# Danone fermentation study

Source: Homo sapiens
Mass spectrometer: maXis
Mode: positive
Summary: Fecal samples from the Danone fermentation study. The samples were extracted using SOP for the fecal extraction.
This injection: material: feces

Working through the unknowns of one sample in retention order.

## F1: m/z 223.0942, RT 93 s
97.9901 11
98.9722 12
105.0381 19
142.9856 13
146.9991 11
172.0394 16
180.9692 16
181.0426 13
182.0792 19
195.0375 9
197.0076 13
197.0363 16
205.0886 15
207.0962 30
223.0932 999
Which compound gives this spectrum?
Best ion formula, uncertain: C10H16NaO4+. This scan alone may not settle the call.

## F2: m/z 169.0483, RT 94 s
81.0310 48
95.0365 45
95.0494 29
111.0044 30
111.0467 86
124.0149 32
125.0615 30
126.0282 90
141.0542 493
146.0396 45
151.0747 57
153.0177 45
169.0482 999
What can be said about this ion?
Losses from the precursor: CO to 141.0542. Ion C8H9O4+, likely [M+H]+ of C8H8O4; structure open.
Candidates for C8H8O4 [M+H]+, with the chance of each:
- 2,6-Dimethoxyquinone, COC1=CC(=O)C=C(OC)C1=O (0.32)
- (2-hydroxy-4-methoxyphenyl) formate, COc1ccc(OC=O)c(O)c1 (0.04)
- (4-hydroxy-3-methoxyphenyl) formate, COc1cc(OC=O)ccc1O (0.04)
- (3-hydroxy-4-methoxyphenyl) formate, COc1ccc(OC=O)cc1O (0.04)
- 3-methoxy-6-methylcyclohex-5-ene-1,2,4-trione, COC1C(=O)C=C(C)C(=O)C1=O (0.04)
- not listed (0.52)

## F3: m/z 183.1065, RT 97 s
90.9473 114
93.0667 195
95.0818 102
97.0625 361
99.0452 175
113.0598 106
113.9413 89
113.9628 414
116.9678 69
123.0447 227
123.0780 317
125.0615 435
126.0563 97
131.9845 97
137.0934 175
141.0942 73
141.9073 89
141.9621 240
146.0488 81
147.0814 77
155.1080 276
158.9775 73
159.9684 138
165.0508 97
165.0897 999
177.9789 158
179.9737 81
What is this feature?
Likely inorganic or metal-containing ion. This scan alone may not settle the call.

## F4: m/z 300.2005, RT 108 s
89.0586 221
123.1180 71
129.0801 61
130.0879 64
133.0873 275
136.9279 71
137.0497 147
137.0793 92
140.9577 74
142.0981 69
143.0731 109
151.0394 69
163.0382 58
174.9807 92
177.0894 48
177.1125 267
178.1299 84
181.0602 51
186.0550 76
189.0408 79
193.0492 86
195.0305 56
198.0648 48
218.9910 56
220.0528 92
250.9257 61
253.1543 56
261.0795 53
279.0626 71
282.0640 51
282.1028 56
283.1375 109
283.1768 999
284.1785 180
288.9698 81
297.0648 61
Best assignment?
Best ion formula, uncertain: C12H30NO7+. This scan alone may not settle the call.

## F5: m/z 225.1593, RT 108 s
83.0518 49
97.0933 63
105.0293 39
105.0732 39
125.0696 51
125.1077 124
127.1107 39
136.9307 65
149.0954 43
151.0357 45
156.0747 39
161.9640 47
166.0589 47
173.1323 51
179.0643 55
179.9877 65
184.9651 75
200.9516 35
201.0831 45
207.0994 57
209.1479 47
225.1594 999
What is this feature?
Best ion formula, uncertain: C12H21N2O2+. This scan alone may not settle the call.

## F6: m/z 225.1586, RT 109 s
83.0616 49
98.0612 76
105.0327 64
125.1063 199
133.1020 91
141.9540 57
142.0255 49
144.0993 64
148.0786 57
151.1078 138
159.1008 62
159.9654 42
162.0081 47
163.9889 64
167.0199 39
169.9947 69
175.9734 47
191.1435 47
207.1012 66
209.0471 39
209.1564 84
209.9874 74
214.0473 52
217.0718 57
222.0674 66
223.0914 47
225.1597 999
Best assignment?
Best ion formula, uncertain: C12H21N2O2+. This scan alone may not settle the call.

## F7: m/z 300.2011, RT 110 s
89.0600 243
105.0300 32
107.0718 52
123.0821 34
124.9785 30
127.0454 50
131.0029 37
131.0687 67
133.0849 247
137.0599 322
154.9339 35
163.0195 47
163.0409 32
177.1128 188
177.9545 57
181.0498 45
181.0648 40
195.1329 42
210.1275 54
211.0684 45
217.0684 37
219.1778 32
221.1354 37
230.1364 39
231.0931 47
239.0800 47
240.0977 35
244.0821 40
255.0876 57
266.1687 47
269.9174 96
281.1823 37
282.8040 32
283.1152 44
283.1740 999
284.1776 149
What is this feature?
Losses from the precursor: NH3 to 283.1740. Fragment formulas: 283.1740 C12H27O7+, 137.0599 C8H9O2+, 133.0849 C6H13O3+. [M+NH4]+ of C12H26O7; best candidate, uncertain: Hexaethylene glycol, OCCOCCOCCOCCOCCOCCO.
Candidates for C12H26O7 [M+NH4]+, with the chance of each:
- Hexaethylene glycol, OCCOCCOCCOCCOCCOCCO (0.58)
- not listed (0.42)

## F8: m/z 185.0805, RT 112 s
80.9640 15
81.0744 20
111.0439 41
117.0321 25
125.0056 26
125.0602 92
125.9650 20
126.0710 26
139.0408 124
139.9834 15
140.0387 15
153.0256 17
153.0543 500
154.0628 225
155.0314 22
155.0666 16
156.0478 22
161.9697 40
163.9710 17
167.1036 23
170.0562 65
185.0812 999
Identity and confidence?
Losses from the precursor: CH4O to 153.0543, C2H4O2 to 125.0602. [M+H]+ of C9H12O4; best candidate, uncertain: 3,4,5-Trimethoxyphenol, COc1cc(O)cc(OC)c1OC. This scan alone may not settle the call.
Candidates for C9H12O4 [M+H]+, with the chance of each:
- 3,4,5-Trimethoxyphenol, COc1cc(O)cc(OC)c1OC (0.54)
- 2,3,5-trimethoxyphenol, COc1cc(O)c(OC)c(OC)c1 (0.05)
- not listed (0.41)

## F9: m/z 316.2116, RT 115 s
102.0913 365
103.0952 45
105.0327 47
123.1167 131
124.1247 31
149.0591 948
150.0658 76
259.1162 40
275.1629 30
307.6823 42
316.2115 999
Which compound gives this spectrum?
Ion C16H30NO5+, likely [M+H]+ of C16H29NO5; structure open. This scan alone may not settle the call.
Candidates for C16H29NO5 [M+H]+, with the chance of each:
- COC(=O)CCC(=O)OCCN1C(C)(C)CC(O)CC1(C)C (0.17)
- COC(=O)CCC(=O)OC1CC(C)(C)N(CCO)C(C)(C)C1 (in silico) (0.04)
- not listed (0.79)

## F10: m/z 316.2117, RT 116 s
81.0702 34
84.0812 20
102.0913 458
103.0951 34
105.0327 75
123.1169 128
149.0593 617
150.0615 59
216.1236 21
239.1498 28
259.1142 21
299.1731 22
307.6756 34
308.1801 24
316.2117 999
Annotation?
Ion C16H30NO5+, likely [M+H]+ of C16H29NO5; structure open. This scan alone may not settle the call.
Candidates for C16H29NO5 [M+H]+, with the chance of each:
- COC(=O)CCC(=O)OCCN1C(C)(C)CC(O)CC1(C)C (0.17)
- COC(=O)CCC(=O)OC1CC(C)(C)N(CCO)C(C)(C)C1 (in silico) (0.04)
- not listed (0.79)

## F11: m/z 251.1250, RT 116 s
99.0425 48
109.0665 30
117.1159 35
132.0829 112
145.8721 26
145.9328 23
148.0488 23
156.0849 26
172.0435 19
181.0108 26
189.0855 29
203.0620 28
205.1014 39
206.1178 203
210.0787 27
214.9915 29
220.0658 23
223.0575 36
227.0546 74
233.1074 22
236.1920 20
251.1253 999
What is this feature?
Best ion formula, uncertain: C12H20NaO4+. This scan alone may not settle the call.

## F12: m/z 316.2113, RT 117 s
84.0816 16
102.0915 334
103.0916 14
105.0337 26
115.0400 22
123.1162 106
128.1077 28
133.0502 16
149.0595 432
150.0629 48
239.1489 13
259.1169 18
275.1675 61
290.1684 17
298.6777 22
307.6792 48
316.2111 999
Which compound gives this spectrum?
Ion C16H30NO5+, likely [M+H]+ of C16H29NO5; structure open. Class: Fatty Acyls.
Candidates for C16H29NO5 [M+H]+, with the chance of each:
- COC(=O)CCC(=O)OCCN1C(C)(C)CC(O)CC1(C)C (0.21)
- COC(=O)CCC(=O)OC1CC(C)(C)N(CCO)C(C)(C)C1 (in silico) (0.06)
- not listed (0.73)

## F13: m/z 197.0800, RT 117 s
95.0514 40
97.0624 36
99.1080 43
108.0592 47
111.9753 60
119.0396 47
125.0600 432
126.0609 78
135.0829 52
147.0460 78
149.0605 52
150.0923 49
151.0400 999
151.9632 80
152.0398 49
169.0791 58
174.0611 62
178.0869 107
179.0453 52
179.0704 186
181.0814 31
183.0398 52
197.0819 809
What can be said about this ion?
Losses from the precursor: H2O to 179.0704. Ion formula C10H13O4+; adduct and structure open. This scan alone may not settle the call.

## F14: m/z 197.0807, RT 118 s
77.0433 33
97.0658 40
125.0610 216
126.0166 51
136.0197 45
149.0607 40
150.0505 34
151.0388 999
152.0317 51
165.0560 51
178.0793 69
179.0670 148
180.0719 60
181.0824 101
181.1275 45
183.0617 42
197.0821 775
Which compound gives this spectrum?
Losses from the precursor: C2H6O to 151.0388. Ranked ion formulas (unconfirmed): C10H13O4+, score 0.12. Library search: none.

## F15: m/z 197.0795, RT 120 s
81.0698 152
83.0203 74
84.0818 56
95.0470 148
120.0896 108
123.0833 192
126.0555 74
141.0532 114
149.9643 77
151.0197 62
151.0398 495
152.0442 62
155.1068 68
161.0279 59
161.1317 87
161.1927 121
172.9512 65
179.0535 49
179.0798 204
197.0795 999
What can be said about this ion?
By mass alone: 126.0555 C6H8NO2+, 81.0698 C6H9+. Formula: undetermined. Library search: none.
